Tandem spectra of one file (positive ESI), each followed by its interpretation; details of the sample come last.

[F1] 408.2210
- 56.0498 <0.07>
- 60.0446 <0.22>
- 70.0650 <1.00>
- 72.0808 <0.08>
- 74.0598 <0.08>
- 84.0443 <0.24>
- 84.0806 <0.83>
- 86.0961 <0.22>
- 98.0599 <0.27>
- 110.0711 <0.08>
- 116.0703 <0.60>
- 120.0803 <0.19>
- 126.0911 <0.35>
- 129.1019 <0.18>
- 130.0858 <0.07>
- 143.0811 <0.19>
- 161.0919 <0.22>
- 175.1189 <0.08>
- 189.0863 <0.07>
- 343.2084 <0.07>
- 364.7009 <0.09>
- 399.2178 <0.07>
Fragments with one fitting formula: 161.0919 C6H13N2O3+, 143.0811 C6H11N2O2+, 130.0858 C6H12NO2+, 129.1019 C6H13N2O+, 126.0911 C7H12NO+, 120.0803 C8H10N+, 116.0703 C5H10NO2+, 110.0711 C5H8N3+, 98.0599 C5H8NO+, 86.0961 C5H12N+, 84.0806 C5H10N+, 84.0443 C4H6NO+, 74.0598 C3H8NO+, 72.0808 C4H10N+, 70.0650 C4H8N+, 60.0446 C2H6NO+, 56.0498 C3H6N+. No formula scored well. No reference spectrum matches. RT 0.9 min.

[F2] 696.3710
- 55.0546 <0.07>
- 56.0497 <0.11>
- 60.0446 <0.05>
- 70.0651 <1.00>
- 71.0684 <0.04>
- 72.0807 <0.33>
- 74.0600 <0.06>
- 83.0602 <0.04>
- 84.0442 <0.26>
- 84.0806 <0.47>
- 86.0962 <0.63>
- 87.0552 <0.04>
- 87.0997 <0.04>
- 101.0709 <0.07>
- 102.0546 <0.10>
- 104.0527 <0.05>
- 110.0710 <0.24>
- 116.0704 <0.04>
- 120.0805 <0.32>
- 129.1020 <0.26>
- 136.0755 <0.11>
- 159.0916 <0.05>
Fragments with one fitting formula: 136.0755 C8H10NO+, 129.1020 C6H13N2O+, 120.0805 C8H10N+, 110.0710 C5H8N3+, 102.0546 C4H8NO2+, 101.0709 C4H9N2O+, 86.0962 C5H12N+, 84.0806 C5H10N+, 84.0442 C4H6NO+, 74.0600 C3H8NO+, 72.0807 C4H10N+, 70.0651 C4H8N+, 60.0446 C2H6NO+, 56.0497 C3H6N+, 55.0546 C4H7+. No formula scored well. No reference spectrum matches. RT 2.4 min.

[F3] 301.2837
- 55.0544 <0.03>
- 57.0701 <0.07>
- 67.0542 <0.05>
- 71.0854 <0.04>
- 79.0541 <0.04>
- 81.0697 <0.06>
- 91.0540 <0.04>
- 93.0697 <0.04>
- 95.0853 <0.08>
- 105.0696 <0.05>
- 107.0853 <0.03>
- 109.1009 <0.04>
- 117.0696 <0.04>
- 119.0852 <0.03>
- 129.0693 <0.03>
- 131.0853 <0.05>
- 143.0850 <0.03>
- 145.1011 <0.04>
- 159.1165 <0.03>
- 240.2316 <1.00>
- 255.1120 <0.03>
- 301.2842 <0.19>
Likely lauramidopropyl dimethylamine oxide, CCCCCCCCCCCC(=O)NCCC[N+](C)(C)[O-] or a close isomer (C17H36N2O2, [M+H]+). Estimated probability 0.73. RT 2.7 min.
Peaks:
  57.0701 C4H9+
  67.0542 C5H7+
  79.0541 C6H7+
  81.0697 C6H9+
  93.0697 C7H9+
  95.0853 C7H11+
  105.0696 C8H9+
  109.1009 C8H13+
  131.0853 C10H11+
  240.2316 C15H30NO+
  301.2842 precursor
Chance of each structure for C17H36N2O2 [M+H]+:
  lauramidopropyl dimethylamine oxide, CCCCCCCCCCCC(=O)NCCC[N+](C)(C)[O-]: 0.73
  something else: 0.27

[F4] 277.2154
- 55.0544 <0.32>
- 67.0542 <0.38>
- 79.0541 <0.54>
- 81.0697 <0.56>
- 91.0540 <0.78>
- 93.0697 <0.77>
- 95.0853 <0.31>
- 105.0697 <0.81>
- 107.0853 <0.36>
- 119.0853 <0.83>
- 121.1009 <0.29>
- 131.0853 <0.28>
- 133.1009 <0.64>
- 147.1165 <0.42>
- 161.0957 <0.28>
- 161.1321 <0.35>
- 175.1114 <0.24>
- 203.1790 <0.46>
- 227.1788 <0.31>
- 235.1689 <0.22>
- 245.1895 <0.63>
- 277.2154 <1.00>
Composition C18H29O2+; not identified further. A better scan would help confirm this. Estimated probability 0.97. RT 3.0 min.
Peaks:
  55.0544 C4H7+
  67.0542 C5H7+
  79.0541 C6H7+
  81.0697 C6H9+
  91.0540 C7H7+
  93.0697 C7H9+
  95.0853 C7H11+
  105.0697 C8H9+
  107.0853 C8H11+
  119.0853 C9H11+
  121.1009 C9H13+
  131.0853 C10H11+
  133.1009 C10H13+
  147.1165 C11H15+
  161.0957 C11H13O+
  161.1321 C12H17+
  175.1114 C12H15O+
  203.1790 C15H23+
  227.1788 C17H23+
  235.1689 C15H23O2+
  245.1895 C17H25O+
  277.2154 precursor

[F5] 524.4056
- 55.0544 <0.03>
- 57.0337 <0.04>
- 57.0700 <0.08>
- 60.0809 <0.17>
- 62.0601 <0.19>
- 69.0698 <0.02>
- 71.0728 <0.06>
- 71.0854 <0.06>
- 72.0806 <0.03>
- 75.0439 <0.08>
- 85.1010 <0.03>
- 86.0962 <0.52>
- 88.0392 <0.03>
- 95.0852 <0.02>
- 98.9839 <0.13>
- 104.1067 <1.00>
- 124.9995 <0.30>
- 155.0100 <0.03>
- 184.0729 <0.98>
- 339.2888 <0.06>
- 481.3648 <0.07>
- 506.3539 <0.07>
Ion C27H59NO6P+, likely [M+H]+ of C27H58NO6P; structure open. Estimated probability 0.87. RT 3.6 min.
Peaks:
  57.0700 C4H9+
  60.0809 C3H10N+
  62.0601 C2H8NO+
  71.0854 C5H11+
  75.0439 C3H7O2+
  86.0962 C5H12N+
  98.9839 H4O4P+
  104.1067 C5H14NO+
  124.9995 C2H6O4P+
  184.0729 C5H15NO4P+
  481.3648 C25H54O6P+

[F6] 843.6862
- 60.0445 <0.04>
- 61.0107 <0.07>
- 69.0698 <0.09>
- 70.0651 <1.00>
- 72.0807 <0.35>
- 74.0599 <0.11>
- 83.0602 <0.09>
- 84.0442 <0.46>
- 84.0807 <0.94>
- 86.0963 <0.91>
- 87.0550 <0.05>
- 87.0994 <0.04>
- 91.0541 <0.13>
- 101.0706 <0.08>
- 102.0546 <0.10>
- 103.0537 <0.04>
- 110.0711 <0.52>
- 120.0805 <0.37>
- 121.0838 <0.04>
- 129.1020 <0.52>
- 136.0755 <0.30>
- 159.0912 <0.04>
Fragments with one fitting formula: 136.0755 C8H10NO+, 129.1020 C6H13N2O+, 120.0805 C8H10N+, 110.0711 C5H8N3+, 102.0546 C4H8NO2+, 101.0706 C4H9N2O+, 91.0541 C7H7+, 86.0963 C5H12N+, 84.0807 C5H10N+, 84.0442 C4H6NO+, 83.0602 C4H7N2+, 74.0599 C3H8NO+, 72.0807 C4H10N+, 70.0651 C4H8N+, 69.0698 C5H9+. No formula scored well. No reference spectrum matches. RT 6.0 min.

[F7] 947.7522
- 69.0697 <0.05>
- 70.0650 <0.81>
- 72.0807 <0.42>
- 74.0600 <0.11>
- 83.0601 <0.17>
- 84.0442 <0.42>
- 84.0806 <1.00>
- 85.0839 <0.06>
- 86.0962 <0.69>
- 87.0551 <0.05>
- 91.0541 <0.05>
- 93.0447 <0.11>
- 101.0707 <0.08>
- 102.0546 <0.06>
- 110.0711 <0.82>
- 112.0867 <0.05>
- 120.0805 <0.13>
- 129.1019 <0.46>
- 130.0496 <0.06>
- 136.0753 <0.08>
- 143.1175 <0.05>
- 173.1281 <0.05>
Fragments with one fitting formula: 136.0753 C8H10NO+, 130.0496 C5H8NO3+, 129.1019 C6H13N2O+, 120.0805 C8H10N+, 110.0711 C5H8N3+, 102.0546 C4H8NO2+, 101.0707 C4H9N2O+, 93.0447 C5H5N2+, 91.0541 C7H7+, 87.0551 C3H7N2O+, 86.0962 C5H12N+, 84.0806 C5H10N+, 84.0442 C4H6NO+, 83.0601 C4H7N2+, 74.0600 C3H8NO+, 72.0807 C4H10N+, 70.0650 C4H8N+. No formula scored well. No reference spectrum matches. RT 6.2 min.

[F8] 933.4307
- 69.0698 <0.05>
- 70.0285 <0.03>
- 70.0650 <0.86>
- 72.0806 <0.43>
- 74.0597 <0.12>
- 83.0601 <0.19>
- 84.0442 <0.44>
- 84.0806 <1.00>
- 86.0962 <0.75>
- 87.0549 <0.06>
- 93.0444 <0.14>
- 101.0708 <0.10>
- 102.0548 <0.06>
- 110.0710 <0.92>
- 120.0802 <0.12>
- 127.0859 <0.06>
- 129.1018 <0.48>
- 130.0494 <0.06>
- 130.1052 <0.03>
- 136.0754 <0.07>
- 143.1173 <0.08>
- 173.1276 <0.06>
Fragments with one fitting formula: 143.1173 C7H15N2O+, 136.0754 C8H10NO+, 130.0494 C5H8NO3+, 129.1018 C6H13N2O+, 127.0859 C6H11N2O+, 120.0802 C8H10N+, 110.0710 C5H8N3+, 102.0548 C4H8NO2+, 101.0708 C4H9N2O+, 93.0444 C5H5N2+, 87.0549 C3H7N2O+, 86.0962 C5H12N+, 84.0806 C5H10N+, 84.0442 C4H6NO+, 83.0601 C4H7N2+, 74.0597 C3H8NO+, 72.0806 C4H10N+, 70.0650 C4H8N+, 69.0698 C5H9+. No formula scored well. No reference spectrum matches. RT 6.2 min.

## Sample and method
Source: Mus musculus
Acquired on: Q Exactive
Treatment: Trypanosoma cruzi infection
Time: 12 days post infection
Method: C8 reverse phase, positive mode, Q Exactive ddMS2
Setting: ileum
Material: small intestine tissue
Distance from anus: 10 cm
Health: Chagas disease
Title: Mice GIMap Small-Intestine Positive
